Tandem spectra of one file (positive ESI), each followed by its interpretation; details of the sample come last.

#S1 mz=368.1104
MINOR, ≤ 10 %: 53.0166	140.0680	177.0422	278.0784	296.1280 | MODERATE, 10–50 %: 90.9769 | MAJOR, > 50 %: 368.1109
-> Likely formula C18H19NO6 ([M+Na]+, ion C18H19NNaO6+). Elutes at 2.7 min.

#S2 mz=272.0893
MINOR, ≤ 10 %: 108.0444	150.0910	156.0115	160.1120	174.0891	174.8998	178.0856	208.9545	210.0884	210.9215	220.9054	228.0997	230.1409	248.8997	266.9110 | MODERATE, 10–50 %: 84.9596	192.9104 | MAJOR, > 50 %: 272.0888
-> Mass differences fit CO2 to 228.0997. Formula: undetermined. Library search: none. Elutes at 2.8 min.

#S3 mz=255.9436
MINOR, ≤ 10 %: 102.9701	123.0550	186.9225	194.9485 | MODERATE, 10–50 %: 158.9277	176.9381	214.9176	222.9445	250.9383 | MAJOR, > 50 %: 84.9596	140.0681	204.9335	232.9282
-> Likely inorganic or metal-containing ion. (p = 0.80). Elutes at 2.7 min.

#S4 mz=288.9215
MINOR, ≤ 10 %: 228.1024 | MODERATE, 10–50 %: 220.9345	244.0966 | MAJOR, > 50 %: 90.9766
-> Likely inorganic or metal-containing ion. (p = 0.80). Elutes at 2.8 min.

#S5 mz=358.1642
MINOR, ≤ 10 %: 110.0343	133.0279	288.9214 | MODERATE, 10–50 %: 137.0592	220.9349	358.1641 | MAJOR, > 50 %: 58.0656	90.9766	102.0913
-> Best ion formula, uncertain: C20H24NO5+. This ion alone may not settle the call. (p = 0.75). Elutes at 2.9 min.
Peak formulas, by exact mass: 58.0656 = C3H8N+; 102.0913 = C5H12NO+; 133.0279 = C8H5O2+; 137.0592 = C8H9O2+; 358.1641 = C20H24NO5+ (precursor)

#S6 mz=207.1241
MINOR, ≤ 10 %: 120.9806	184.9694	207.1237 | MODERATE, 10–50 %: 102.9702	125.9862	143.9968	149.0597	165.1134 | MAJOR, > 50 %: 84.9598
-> Ion formula C10H15N4O+; adduct and structure open. A better scan would help confirm this. Some main peaks are unassigned, so the spectrum may be mixed. Elutes at 2.8 min.

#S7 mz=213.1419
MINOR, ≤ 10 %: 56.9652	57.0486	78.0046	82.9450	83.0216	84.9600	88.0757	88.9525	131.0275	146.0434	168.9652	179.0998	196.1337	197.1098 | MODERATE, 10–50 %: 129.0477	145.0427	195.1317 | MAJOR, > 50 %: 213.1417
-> Mass differences fit H2O to 195.1317. Formula: undetermined. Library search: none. Elutes at 3.0 min.

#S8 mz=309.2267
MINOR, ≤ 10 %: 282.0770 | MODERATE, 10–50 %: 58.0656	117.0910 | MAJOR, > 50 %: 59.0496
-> Tentatively PPG (5), CC(O)COC(C)COC(C)COC(C)COC(C)CO (C15H32O6, [M+H]+). A better scan would help confirm this. (p = 0.70). Elutes at 2.9 min.
Chance of each structure for C15H32O6 [M+H]+: PPG (5), CC(O)COC(C)COC(C)COC(C)COC(C)CO: 70%; something else: 30%
Peak formulas, by exact mass: 59.0496 = C3H7O+; 117.0910 = C6H13O2+

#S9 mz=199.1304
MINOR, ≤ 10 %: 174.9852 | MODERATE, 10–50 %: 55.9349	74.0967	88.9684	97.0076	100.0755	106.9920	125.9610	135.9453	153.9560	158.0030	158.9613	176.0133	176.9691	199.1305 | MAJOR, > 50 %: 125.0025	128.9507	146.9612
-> Formula: undetermined. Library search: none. Elutes at 2.9 min.

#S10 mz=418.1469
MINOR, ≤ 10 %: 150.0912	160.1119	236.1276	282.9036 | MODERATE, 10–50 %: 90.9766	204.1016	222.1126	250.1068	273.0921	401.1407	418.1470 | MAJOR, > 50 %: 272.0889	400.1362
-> Best ion formula, uncertain: C21H24NO8+. A better scan would help confirm this. (p = 0.66). Elutes at 2.8 min.
Peak formulas, by exact mass: 150.0912 = C9H12NO+; 160.1119 = C11H14N+; 204.1016 = C12H14NO2+; 222.1126 = C12H16NO3+; 236.1276 = C13H18NO3+; 250.1068 = C13H16NO4+; 272.0889 = C12H16O7+•; 418.1470 = C21H24NO8+ (precursor)

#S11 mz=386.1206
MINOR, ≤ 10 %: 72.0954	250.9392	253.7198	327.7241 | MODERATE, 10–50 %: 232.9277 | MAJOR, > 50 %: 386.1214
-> Best ion formula, uncertain: C18H21NNaO7+. This ion alone may not settle the call. Elutes at 3.0 min.

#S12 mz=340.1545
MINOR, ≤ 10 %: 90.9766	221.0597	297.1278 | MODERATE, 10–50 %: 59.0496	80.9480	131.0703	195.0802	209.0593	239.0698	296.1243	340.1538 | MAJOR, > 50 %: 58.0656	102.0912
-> Formula: undetermined. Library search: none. Elutes at 3.0 min.

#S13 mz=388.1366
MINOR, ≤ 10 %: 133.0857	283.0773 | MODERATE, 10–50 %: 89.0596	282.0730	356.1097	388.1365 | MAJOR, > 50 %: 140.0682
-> Likely formula C18H23NO7 ([M+Na]+, ion C18H23NNaO7+). This ion alone may not settle the call. (p = 0.87). Elutes at 2.8 min.
Peak formulas, by exact mass: 89.0596 = C4H9O2+; 133.0857 = C6H13O3+; 140.0682 = C5H11NNaO2+; 282.0730 = C14H13NNaO4+; 356.1097 = C17H19NNaO6+ loss of CH4O; 388.1365 = C18H23NNaO7+ (precursor)

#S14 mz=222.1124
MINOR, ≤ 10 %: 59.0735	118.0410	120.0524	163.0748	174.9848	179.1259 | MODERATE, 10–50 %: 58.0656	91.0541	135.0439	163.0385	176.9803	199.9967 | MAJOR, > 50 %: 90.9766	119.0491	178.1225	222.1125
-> Ion formula C12H16NO3+; adduct and structure open. (p = 1.00). Elutes at 2.8 min.
Chance of each structure for C12H16NO3 [M]+: C[N+](C)(C)CC(=O)c1ccc(C(=O)O)cc1 (in silico): 9%; C[N+](C)(C)C(C(=O)O)C(=O)c1ccccc1 (in silico): 7%; something else: 84%
Peak formulas, by exact mass: 58.0656 = C3H8N+; 91.0541 = C7H7+; 119.0491 = C8H7O+; 135.0439 = C8H7O2+ loss of C4H9NO; 163.0385 = C9H7O3+ loss of C3H9N; 163.0748 = C10H11O2+ loss of C2H5NO; 178.1225 = C11H16NO+ loss of CO2; 222.1125 = C12H16NO3+ (precursor)

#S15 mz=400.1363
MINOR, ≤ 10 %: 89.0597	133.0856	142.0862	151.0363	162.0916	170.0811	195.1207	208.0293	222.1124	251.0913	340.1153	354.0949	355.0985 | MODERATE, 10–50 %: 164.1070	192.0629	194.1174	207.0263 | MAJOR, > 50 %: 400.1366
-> Best ion formula, uncertain: C19H23NNaO7+. This ion alone may not settle the call. (p = 0.64). Elutes at 2.8 min.
Peak formulas, by exact mass: 89.0597 = C4H9O2+; 133.0856 = C6H13O3+; 142.0862 = C7H12NO2+; 151.0363 = C6H8NaO3+; 162.0916 = C10H12NO+; 164.1070 = C10H14NO+; 170.0811 = C8H12NO3+; 192.0629 = C8H11NNaO3+; 194.1174 = C11H16NO2+; 207.0263 = C8H8NaO5+; 222.1124 = C12H16NO3+; 251.0913 = C13H15O5+; 340.1153 = C17H19NNaO5+ loss of C2H4O2; 354.0949 = C17H17NNaO6+ loss of C2H6O; 400.1366 = C19H23NNaO7+ (precursor)

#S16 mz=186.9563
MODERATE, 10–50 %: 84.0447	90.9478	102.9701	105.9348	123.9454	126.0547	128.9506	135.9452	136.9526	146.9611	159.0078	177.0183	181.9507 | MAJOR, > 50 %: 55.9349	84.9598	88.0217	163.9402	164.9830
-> Likely inorganic or metal-containing ion. (p = 0.80). Elutes at 2.8 min.

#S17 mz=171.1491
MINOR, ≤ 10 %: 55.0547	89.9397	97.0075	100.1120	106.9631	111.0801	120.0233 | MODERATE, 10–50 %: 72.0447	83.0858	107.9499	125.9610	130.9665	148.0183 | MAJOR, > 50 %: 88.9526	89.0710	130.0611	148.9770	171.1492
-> Likely formula C9H18N2O ([M+H]+, ion C9H19N2O+). Some main peaks are unassigned, so the spectrum may be mixed. Elutes at 3.1 min.

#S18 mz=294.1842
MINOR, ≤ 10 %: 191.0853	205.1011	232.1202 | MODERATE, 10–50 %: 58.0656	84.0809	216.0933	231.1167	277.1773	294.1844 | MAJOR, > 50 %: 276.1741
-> Likely E-10-Hydroxyamitriptyline, CN(C)CCC=C1c2ccccc2CC(O)c2ccccc21 (C20H23NO, [M+H]+). Likely class: Dibenzocycloheptenes. (p = 0.73). Elutes at 2.8 min.
Chance of each structure for C20H23NO [M+H]+: E-10-Hydroxyamitriptyline, CN(C)CCC=C1c2ccccc2CC(O)c2ccccc21: 73%; CN(C)CCCC1(O)c2ccccc2C=Cc2ccccc21: 5%; something else: 22%
Peak formulas, by exact mass: 58.0656 = C3H8N+ dimethyliminium; 84.0809 = C5H10N+; 191.0853 = C15H11+; 205.1011 = C16H13+ loss of C4H11NO; 216.0933 = C17H12+•; 231.1167 = C18H15+ loss of C2H9NO; 276.1741 = C20H22N+ loss of H2O; 294.1844 = C20H24NO+ (precursor)

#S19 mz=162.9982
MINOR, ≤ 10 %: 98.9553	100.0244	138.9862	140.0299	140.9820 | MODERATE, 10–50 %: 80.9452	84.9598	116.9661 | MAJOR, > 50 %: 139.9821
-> Likely inorganic or metal-containing ion. (p = 0.80). Elutes at 3.0 min.

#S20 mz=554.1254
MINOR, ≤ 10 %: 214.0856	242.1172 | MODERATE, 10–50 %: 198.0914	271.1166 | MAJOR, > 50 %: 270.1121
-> Formula candidates: C25H25NNaO12+, score 0.41. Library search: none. Elutes at 3.0 min.

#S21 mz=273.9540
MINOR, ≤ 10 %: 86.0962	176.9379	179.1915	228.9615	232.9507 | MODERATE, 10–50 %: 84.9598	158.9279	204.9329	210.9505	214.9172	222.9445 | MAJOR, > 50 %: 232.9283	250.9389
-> Likely inorganic or metal-containing ion. (p = 0.80). Elutes at 2.7 min.

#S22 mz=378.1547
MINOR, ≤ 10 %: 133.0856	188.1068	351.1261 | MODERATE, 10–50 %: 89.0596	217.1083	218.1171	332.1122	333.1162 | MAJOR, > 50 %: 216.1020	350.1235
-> Best ion formula, uncertain: C19H24NO7+. A better scan would help confirm this. (p = 0.74). Elutes at 2.8 min.
Peak formulas, by exact mass: 89.0596 = C4H9O2+; 133.0856 = C6H13O3+; 188.1068 = C12H14NO+; 216.1020 = C13H14NO2+; 218.1171 = C13H16NO2+; 332.1122 = C17H18NO6+ loss of C2H6O; 350.1235 = C17H20NO7+ loss of C2H4

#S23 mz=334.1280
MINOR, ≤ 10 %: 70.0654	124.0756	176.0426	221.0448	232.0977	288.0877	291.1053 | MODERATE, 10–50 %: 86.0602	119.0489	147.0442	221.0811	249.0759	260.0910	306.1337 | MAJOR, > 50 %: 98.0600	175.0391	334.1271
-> Likely formula C17H19NO6 ([M+H]+, ion C17H20NO6+). (p = 0.87). Elutes at 2.8 min.
Peak formulas, by exact mass: 70.0654 = C4H8N+; 86.0602 = C4H8NO+; 98.0600 = C5H8NO+; 119.0489 = C8H7O+; 124.0756 = C7H10NO+; 147.0442 = C9H7O2+; 175.0391 = C10H7O3+; 221.0448 = C11H9O5+; 221.0811 = C12H13O4+; 232.0977 = C13H14NO3+; 249.0759 = C13H13O5+ loss of C4H7NO; 260.0910 = C14H14NO4+ loss of C3H6O2; 288.0877 = C15H14NO5+ loss of C2H6O; 306.1337 = C16H20NO5+ loss of CO; 334.1271 = C17H20NO6+ (precursor)

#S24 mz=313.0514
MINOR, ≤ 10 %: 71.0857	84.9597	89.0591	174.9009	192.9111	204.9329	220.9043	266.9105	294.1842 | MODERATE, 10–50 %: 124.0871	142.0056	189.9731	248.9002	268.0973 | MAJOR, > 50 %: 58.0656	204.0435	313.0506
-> Likely formula C12H13ClN4O2S ([M+H]+, ion C12H14ClN4O2S+). Likely class: Benzene and substituted derivatives. A better scan would help confirm this. (p = 0.91). Elutes at 3.0 min.
Chance of each structure for C12H13ClN4O2S [M+H]+: Cc1cc(C)nc(NS(=O)(=O)c2ccc(N)c(Cl)c2)n1: 48%; Cc1cc(C)nc(NS(=O)(=O)c2ccc(N)cc2Cl)n1: 15%; Cc1cc(C)nc(NS(=O)(=O)c2ccc(NCl)cc2)n1: 4%; something else: 33%
Peak formulas, by exact mass: 58.0656 = C3H8N+; 71.0857 = C5H11+; 124.0871 = C6H10N3+; 142.0056 = C6H5ClNO+; 189.9731 = C6H5ClNO2S+; 313.0506 = C12H14ClN4O2S+ (precursor)

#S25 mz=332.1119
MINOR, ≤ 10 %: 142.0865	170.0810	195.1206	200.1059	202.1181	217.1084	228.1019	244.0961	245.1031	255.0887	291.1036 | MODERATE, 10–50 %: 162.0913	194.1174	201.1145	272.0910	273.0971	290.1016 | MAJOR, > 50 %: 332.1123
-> Best ion formula, uncertain: C17H18NO6+. (p = 0.78). Elutes at 2.8 min.
Peak formulas, by exact mass: 142.0865 = C7H12NO2+; 162.0913 = C10H12NO+; 170.0810 = C8H12NO3+; 201.1145 = C13H15NO+•; 228.1019 = C14H14NO2+; 244.0961 = C14H14NO3+ loss of C3H4O3; 255.0887 = C15H13NO3+•; 272.0910 = C15H14NO4+ loss of C2H4O2; 290.1016 = C15H16NO5+ loss of C2H2O; 332.1123 = C17H18NO6+ (precursor)

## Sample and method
Source: Mus musculus
MS platform: Q Exactive
Preparation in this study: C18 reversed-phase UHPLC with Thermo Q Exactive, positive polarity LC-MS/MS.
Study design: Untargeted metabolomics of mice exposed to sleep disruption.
Sample metadata: material: standard mix; run type: standard; method: C18 reversed-phase UHPLC, positive mode, Q Exactive; strain: C57BL/6N
Project: ONR MouseStudy
MassIVE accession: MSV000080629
